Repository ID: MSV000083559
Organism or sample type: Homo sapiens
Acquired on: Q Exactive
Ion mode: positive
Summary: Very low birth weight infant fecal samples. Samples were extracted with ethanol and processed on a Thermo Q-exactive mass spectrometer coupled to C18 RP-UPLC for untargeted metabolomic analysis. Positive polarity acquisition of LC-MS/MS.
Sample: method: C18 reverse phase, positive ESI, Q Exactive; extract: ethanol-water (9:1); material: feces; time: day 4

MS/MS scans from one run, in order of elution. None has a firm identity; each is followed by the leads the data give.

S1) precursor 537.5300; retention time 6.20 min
69.070,5.9 = C5H9+
79.054,2.3
81.070,5.2 = C6H9+
93.070,2.2
95.049,2.4
95.086,3.2
97.065,9.0 = C6H9O+
99.044,12.7 = C5H7O2+
149.097,2.5
191.106,2.7
209.118,7.9
264.268,20.0 = C18H34N+
281.294,33.5 = C18H37N2+
282.278,100.0 = C18H36NO+
283.282,19.8
299.305,24.7 = C18H39N2O+
300.309,3.2
537.535,6.4 = precursor
Result: Tentative composition C34H69N2O2+.
Ranked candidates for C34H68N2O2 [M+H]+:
- N-[2-(hexadecanoylamino)ethyl]hexadecanamide, CCCCCCCCCCCCCCCC(=O)NCCNC(=O)CCCCCCCCCCCCCCC, p=0.33
- N-(2-aminoethyl)-N-hexadecanoylhexadecanamide, CCCCCCCCCCCCCCCC(=O)N(CCN)C(=O)CCCCCCCCCCCCCCC, p=0.04
- not listed, p=0.63

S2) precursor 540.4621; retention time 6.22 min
55.055,14.2 = C4H7+
67.055,4.3 = C5H7+
71.049,4.1 = C4H7O+
79.054,5.2 = C6H7+
81.070,8.1 = C6H9+
83.049,6.9 = C5H7O+
83.086,8.6 = C6H11+
85.065,32.3 = C5H9O+
93.070,4.8 = C7H9+
95.086,6.1 = C7H11+
97.065,3.1
99.044,100.0 = C5H7O2+
100.047,4.4
101.060,41.0 = C5H9O2+
105.070,12.0 = C8H9+
107.086,3.1
111.080,2.7
113.060,34.5 = C6H9O2+
119.086,9.2 = C9H11+
125.060,6.2 = C7H9O2+
129.055,19.2 = C6H9O3+
131.071,2.6
133.101,47.5 = C10H13+
134.104,4.1
147.117,19.0 = C11H15+
149.096,3.3
151.112,11.0 = C10H15O+
157.101,13.5 = C12H13+
165.128,8.9 = C11H17O+
175.112,58.9 = C12H15O+
176.115,7.1
193.122,77.7 = C12H17O2+
194.126,8.2
211.133,79.7 = C12H19O3+
212.136,9.1
447.348,4.6
Result: Tentative composition C32H62NO5+.

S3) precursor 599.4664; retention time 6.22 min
57.070,2.3
71.086,2.1
81.070,15.6 = C6H9+
95.086,3.7
107.049,2.7
109.101,2.1
157.101,2.7
411.362,100.0 = C29H47O+
412.366,30.7
Result: Likely formula C38H62O5 ([M+H]+, ion C38H63O5+). Class: Steroids and steroid derivatives.
Ranked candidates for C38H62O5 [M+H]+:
- CCC(CCC(C)C1CCC2C3C(=O)C=C4CC(OC(=O)CCCCCCCC(=O)O)CCC4(C)C3CCC12C)C(C)C (in silico), p=0.13
- CCCCCCCCCCCCC=CC12C(=O)OC3(C)OC4(C)OC(=O)C(=CC1CCCCCCCCCCCC)C4C32, p=0.06
- not listed, p=0.81

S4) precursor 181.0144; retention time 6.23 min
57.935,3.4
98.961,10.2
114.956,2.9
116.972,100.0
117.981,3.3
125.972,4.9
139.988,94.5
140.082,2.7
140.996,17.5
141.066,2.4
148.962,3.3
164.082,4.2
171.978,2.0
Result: Reads as inorganic or metal-containing ion.

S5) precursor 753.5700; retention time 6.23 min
57.034,21.9 = C3H5O+
57.070,5.5 = C4H9+
59.050,100.0 = C3H7O+
69.070,5.8 = C5H9+
71.086,6.2 = C5H11+
81.070,15.1 = C6H9+
87.044,17.9 = C4H7O2+
93.070,4.9 = C7H9+
95.049,4.9 = C6H7O+
95.086,21.1 = C7H11+
97.101,3.6
107.086,12.2 = C8H11+
109.065,6.4 = C7H9O+
109.101,6.7 = C8H13+
115.075,13.4 = C6H11O2+
117.091,21.1 = C6H13O2+
125.096,6.5 = C8H13O+
133.101,4.2 = C10H13+
135.081,3.9
135.117,5.2 = C10H15+
147.117,7.2 = C11H15+
149.096,6.9 = C10H13O+
151.112,6.9 = C10H15O+
163.112,6.2 = C11H15O+
165.091,4.5 = C10H13O2+
165.128,3.6
167.108,4.6 = C10H15O2+
175.133,5.9 = C9H19O3+
183.101,3.5
189.127,4.6 = C13H17O+
197.116,3.9
199.148,3.7
411.362,14.3
412.367,5.8
447.345,3.7
645.885,3.7
Result: Tentative composition C44H78N2NaO6+. Another ion of the same compound would help confirm this.

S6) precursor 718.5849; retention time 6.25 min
55.055,4.2 = C4H7+
57.034,2.5
57.070,5.6 = C4H9+
59.050,9.4 = C3H7O+
60.045,20.6 = C2H6NO+
67.055,8.5 = C5H7+
69.070,7.6 = C5H9+
70.065,4.2 = C4H8N+
71.086,3.5
81.070,14.9 = C6H9+
83.086,9.0 = C6H11+
85.101,2.9
87.044,2.8
95.086,15.6 = C7H11+
97.101,8.5 = C7H13+
109.101,8.0 = C8H13+
111.117,3.8
123.117,4.4 = C9H15+
184.073,3.9
254.284,8.0 = C17H36N+
265.272,2.7
266.284,43.9 = C18H36N+
267.288,7.2
272.258,19.1 = C16H34NO2+
284.294,45.1 = C18H38NO+
285.297,7.9
302.305,3.1
307.263,6.0 = C20H35O2+
520.508,7.3 = C34H66NO2+
538.519,100.0 = C34H68NO3+
539.522,31.6
556.530,21.0 = C34H70NO4+
557.534,8.3
Result: Tentatively the lipid HexCer 34:0;O3 (C40H79NO9, [M+H]+).

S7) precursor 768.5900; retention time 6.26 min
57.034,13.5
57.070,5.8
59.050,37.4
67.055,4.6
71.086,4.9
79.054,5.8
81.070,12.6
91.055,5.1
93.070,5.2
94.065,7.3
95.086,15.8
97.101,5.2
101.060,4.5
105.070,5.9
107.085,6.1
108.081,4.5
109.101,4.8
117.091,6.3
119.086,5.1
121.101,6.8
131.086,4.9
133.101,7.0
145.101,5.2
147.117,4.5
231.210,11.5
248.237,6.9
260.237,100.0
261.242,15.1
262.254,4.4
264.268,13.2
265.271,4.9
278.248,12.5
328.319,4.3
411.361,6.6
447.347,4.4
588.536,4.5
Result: Small ions: 145.101 C11H13+, 133.101 C10H13+, 121.101 C9H13+, 119.086 C9H11+, 107.085 C8H11+, 105.070 C8H9+, 97.101 C7H13+, 95.086 C7H11+, 94.065 C6H8N+, 93.070 C7H9+, 91.055 C7H7+, 81.070 C6H9+, 79.054 C6H7+, 59.050 C3H7O+, 57.070 C4H9+, 57.034 C3H5O+.

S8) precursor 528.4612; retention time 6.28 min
71.086,2.8
83.049,2.4
93.070,8.7 = C7H9+
95.049,100.0 = C6H7O+
96.052,2.4
111.080,54.3 = C7H11O+
112.084,2.3
113.060,15.0 = C6H9O2+
135.080,10.0 = C9H11O+
153.091,56.9 = C9H13O2+
154.094,5.2
Result: Tentative composition C31H62NO5+. Another ion of the same compound would help confirm this.

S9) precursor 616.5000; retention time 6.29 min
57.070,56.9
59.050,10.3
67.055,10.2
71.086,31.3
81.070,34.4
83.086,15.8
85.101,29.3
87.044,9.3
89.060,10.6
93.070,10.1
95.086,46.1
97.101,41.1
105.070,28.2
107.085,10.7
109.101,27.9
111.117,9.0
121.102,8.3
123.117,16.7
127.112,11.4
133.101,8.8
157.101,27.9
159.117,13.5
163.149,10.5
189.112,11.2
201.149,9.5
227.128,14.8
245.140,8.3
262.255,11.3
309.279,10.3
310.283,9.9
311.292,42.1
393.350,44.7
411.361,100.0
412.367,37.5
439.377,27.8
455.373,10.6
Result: Small ions: 163.149 C12H19+, 159.117 C12H15+, 157.101 C12H13+, 133.101 C10H13+, 123.117 C9H15+, 121.102 C9H13+, 111.117 C8H15+, 109.101 C8H13+, 107.085 C8H11+, 105.070 C8H9+, 97.101 C7H13+, 95.086 C7H11+, 93.070 C7H9+, 89.060 C4H9O2+, 87.044 C4H7O2+, 85.101 C6H13+, 83.086 C6H11+, 81.070 C6H9+, 71.086 C5H11+, 67.055 C5H7+, 59.050 C3H7O+, 57.070 C4H9+.

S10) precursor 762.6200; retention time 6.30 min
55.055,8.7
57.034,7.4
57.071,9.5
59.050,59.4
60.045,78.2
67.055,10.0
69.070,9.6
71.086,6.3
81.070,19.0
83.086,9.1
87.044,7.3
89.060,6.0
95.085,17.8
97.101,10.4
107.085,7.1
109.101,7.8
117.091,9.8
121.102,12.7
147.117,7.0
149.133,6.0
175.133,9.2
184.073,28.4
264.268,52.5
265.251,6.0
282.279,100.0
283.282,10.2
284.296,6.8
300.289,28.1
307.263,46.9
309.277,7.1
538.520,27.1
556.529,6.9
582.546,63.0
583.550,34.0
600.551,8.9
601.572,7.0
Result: Small ions: 149.133 C11H17+, 147.117 C11H15+, 121.102 C9H13+, 109.101 C8H13+, 107.085 C8H11+, 97.101 C7H13+, 95.085 C7H11+, 89.060 C4H9O2+, 87.044 C4H7O2+, 83.086 C6H11+, 81.070 C6H9+, 71.086 C5H11+, 69.070 C5H9+, 67.055 C5H7+, 60.045 C2H6NO+, 59.050 C3H7O+, 57.071 C4H9+, 57.034 C3H5O+, 55.055 C4H7+.

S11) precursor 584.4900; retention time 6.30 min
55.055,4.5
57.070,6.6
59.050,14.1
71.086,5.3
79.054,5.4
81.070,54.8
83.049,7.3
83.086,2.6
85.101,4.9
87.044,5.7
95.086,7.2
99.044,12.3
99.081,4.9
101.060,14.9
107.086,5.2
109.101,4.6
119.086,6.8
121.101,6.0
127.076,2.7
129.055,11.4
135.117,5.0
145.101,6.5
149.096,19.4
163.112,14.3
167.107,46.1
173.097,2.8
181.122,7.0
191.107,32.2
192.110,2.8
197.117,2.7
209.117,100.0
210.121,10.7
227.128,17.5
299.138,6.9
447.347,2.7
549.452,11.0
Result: Precursor loses H2O + NH3 to 549.452. Formula candidates: C34H66NO6+ (score 0.57, explains 96%). Top candidate: [M+NH4]+ of C34H62O6. Assuming C34H66NO6+: fragment formulas: 549.452 C34H61O5+, 227.128 C12H19O4+, 209.117 C12H17O3+, 191.107 C12H15O2+, 181.122 C11H17O2+, 167.107 C10H15O2+, 163.112 C11H15O+, 149.096 C10H13O+, 145.101 C11H13+, 135.117 C10H15+, 129.055 C6H9O3+, 121.101 C9H13+, 119.086 C9H11+, 109.101 C8H13+, 107.086 C8H11+, 101.060 C5H9O2+, 99.081 C6H11O+, 99.044 C5H7O2+, 95.086 C7H11+, 87.044 C4H7O2+, 85.101 C6H13+, 83.049 C5H7O+, 81.070 C6H9+, 79.054 C6H7+, 71.086 C5H11+, 59.050 C3H7O+, 57.070 C4H9+, 55.055 C4H7+.

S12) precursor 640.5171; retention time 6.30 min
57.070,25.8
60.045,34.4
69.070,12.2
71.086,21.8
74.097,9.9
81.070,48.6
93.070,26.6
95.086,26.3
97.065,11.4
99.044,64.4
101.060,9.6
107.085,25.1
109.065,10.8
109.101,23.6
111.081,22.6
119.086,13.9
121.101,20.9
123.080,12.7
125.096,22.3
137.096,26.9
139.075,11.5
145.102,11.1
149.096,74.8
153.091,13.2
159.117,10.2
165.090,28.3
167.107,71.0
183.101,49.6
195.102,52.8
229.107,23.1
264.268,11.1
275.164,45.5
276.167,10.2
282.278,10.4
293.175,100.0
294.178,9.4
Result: Small ions: 159.117 C12H15+, 145.102 C11H13+, 121.101 C9H13+, 119.086 C9H11+, 109.101 C8H13+, 107.085 C8H11+, 95.086 C7H11+, 93.070 C7H9+, 81.070 C6H9+, 74.097 C4H12N+, 71.086 C5H11+, 69.070 C5H9+, 60.045 C2H6NO+, 57.070 C4H9+. Formula candidates: C37H70NO7+ (score 0.25, explains 100%).

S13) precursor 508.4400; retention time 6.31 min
69.034,6.0 = C4H5O+
69.070,2.3
81.070,10.1 = C6H9+
93.070,8.1 = C7H9+
97.029,11.4 = C5H5O2+
105.070,7.5 = C8H9+
107.086,17.2 = C8H11+
111.044,100.0 = C6H7O2+
112.048,5.8
121.101,4.1 = C9H13+
123.117,2.0
133.101,43.1 = C10H13+
135.117,6.2 = C10H15+
143.086,4.8 = C11H11+
151.112,5.2 = C10H15O+
161.096,53.1 = C11H13O+
162.099,5.7
179.107,53.1 = C11H15O2+
180.110,5.8
447.347,2.2
Result: Likely formula C31H54O4 ([M+NH4]+, ion C31H58NO4+).

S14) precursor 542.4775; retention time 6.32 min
55.055,7.4 = C4H7+
57.070,6.0 = C4H9+
60.045,4.1 = C2H6NO+
81.070,35.0 = C6H9+
83.050,10.1 = C5H7O+
85.029,5.4 = C4H5O2+
85.065,27.7 = C5H9O+
91.054,3.7
93.070,20.2 = C7H9+
95.086,16.0 = C7H11+
97.065,6.0 = C6H9O+
97.101,4.4 = C7H13+
101.060,81.6 = C5H9O2+
105.070,4.8 = C8H9+
107.086,23.1 = C8H11+
109.065,7.2 = C7H9O+
109.102,4.0 = C8H13+
113.060,14.4 = C6H9O2+
119.085,11.4 = C9H11+
121.065,13.6 = C8H9O+
121.101,15.1 = C9H13+
127.075,5.8 = C7H11O2+
133.101,13.8 = C10H13+
135.117,20.1 = C10H15+
149.096,4.4 = C10H13O+
149.133,25.1 = C11H17+
151.112,32.6 = C10H15O+
159.117,48.1 = C12H15+
173.098,3.7
177.127,35.3 = C12H17O+
195.138,100.0 = C12H19O2+
196.141,4.9
272.056,3.8
435.299,3.5
447.352,4.6
506.028,3.9
Result: Tentative composition C30H65NNaO5+. Another ion of the same compound would help confirm this.

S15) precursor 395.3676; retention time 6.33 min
57.070,37.8 = C4H9+
67.055,14.9 = C5H7+
69.070,26.7 = C5H9+
71.086,28.8 = C5H11+
81.070,67.8 = C6H9+
83.086,18.2 = C6H11+
85.101,25.0 = C6H13+
89.060,12.4
93.070,15.1 = C7H9+
95.086,28.1 = C7H11+
97.101,28.5 = C7H13+
105.070,23.4 = C8H9+
107.086,23.5 = C8H11+
109.101,19.1 = C8H13+
111.117,14.0 = C8H15+
117.070,12.6 = C9H9+
119.085,13.5 = C9H11+
121.101,11.1 = C9H13+
123.117,13.7 = C9H15+
131.085,20.5 = C10H11+
133.101,39.6 = C10H13+
135.117,12.5 = C10H15+
137.133,12.4 = C10H17+
145.101,62.7 = C11H13+
147.116,34.6 = C11H15+
157.101,11.9 = C12H13+
159.117,66.6 = C12H15+
161.133,12.4 = C12H17+
173.132,20.7 = C13H17+
187.148,8.9 = C14H19+
195.122,10.8
213.164,11.5 = C16H21+
255.210,10.2 = C19H27+
354.373,42.9
355.376,10.4
395.368,100.0 = precursor
Result: Likely formula C29H50O2 ([M+H-2H2O]+, ion C29H47+). Class: Steroids and steroid derivatives.
